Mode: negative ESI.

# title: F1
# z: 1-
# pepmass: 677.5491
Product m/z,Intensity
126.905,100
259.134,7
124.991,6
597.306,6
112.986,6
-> Reads as inorganic or metal-containing ion. A better scan would help confirm this. Confidence 0.78. Elutes at 609 s.

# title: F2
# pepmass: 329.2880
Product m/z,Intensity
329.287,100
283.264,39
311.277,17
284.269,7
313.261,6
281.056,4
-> Ion formula probably C20H41OS-. A better scan would help confirm this. Elutes at 609 s.

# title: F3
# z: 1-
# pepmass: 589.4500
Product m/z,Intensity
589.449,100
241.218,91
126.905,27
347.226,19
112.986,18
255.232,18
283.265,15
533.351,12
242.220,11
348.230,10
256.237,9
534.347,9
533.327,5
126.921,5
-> Candidate ion formulas, none certain: C36H61O6-, score 0.09. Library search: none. Elutes at 611 s.

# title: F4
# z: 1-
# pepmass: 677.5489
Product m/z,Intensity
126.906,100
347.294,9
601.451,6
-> Ion formula probably C39H78ClO6-. This ion alone may not settle the call. Much of the strong signal is not assigned to this ion. Elutes at 611 s.

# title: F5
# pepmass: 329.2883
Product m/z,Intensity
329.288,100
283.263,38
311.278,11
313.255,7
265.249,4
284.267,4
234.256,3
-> Ion formula probably C20H41OS-. A better scan would help confirm this. Elutes at 611 s.

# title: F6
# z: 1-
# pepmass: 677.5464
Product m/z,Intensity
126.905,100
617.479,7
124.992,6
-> Reads as inorganic or metal-containing ion. A better scan would help confirm this. Confidence 0.78. Elutes at 613 s.

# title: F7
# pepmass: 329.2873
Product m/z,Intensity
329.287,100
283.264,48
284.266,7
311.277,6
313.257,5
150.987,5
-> Ion formula probably C20H41OS-. A better scan would help confirm this. Elutes at 613 s.

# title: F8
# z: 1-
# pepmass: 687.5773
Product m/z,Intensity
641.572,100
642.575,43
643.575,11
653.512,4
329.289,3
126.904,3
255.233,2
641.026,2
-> Reads as inorganic or metal-containing ion. Confidence 0.80. Elutes at 614 s.

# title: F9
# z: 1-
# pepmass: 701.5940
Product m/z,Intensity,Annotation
641.572,100,C39H77O6- (C2H4O2 lost)
642.574,41,
643.572,16,
126.904,3,
-> Ion formula probably C41H81O8-. This ion alone may not settle the call. Confidence 0.73. Elutes at 614 s.

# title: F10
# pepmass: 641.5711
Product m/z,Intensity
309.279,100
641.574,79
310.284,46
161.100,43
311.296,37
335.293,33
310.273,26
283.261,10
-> Ion formula probably C39H77O6-. A better scan would help confirm this. Elutes at 615 s.

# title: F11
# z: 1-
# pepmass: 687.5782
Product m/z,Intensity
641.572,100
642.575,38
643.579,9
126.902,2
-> Reads as inorganic or metal-containing ion. Confidence 0.80. Elutes at 616 s.

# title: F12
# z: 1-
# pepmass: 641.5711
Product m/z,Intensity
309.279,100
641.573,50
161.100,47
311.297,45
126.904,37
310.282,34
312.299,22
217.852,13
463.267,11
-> Ion formula probably C39H77O6-. A better scan would help confirm this. Elutes at 616 s.

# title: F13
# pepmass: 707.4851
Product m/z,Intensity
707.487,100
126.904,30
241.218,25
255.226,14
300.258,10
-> Ion formula probably C37H72O10P-. A better scan would help confirm this. Elutes at 617 s.

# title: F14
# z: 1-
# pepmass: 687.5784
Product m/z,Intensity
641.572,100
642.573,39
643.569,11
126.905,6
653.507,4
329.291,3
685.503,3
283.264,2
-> Reads as inorganic or metal-containing ion. Confidence 0.80. Elutes at 618 s.

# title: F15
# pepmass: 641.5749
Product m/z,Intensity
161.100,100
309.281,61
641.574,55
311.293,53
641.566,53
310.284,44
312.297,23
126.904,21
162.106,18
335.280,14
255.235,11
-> Ion formula probably C39H77O6-. A better scan would help confirm this. Elutes at 619 s.

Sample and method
Species: Asparagopsis taxiformis
Acquired on: Bruker timsTOF
Material: gametophyte thalli
Time: Summer
Sampling year: 2021
Extract: crude extract
Study: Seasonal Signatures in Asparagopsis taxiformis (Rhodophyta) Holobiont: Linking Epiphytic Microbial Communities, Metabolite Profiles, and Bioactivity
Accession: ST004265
